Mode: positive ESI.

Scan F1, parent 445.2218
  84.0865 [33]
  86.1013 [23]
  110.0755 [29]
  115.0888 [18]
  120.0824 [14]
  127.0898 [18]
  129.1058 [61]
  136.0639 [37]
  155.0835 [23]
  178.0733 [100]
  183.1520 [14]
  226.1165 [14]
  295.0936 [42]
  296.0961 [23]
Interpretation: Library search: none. Formula: undetermined. Observed at 2.9 min.

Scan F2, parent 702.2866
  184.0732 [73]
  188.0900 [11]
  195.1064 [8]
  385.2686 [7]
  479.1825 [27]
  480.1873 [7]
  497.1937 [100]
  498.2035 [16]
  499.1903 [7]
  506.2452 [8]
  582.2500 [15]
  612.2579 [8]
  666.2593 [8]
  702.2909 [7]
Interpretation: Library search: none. Formula: undetermined. Observed at 6.2 min.

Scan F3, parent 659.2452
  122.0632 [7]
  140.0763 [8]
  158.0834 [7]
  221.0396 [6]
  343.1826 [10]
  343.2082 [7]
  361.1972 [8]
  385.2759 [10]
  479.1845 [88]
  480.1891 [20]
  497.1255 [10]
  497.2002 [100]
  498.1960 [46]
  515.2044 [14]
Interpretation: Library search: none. Formula: undetermined. Losses from the precursor: C6H10O5 to 497.2002, C6H12O6 to 479.1845. Observed at 6.3 min.

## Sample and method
Species: Mus musculus
Mass spectrometer: maXis 4G
Preparation in this study: Samples extracted with methanol-water (7:3) with sulfadimethoxine internal standard; reverse phase C18 LC-MS on a maXis qTOF, positive electrospray.
Material: liver
Treatment: PLT bile acid gavage
Extract: methanol-water (7:3)
Data set: Bile acids gavage experiment
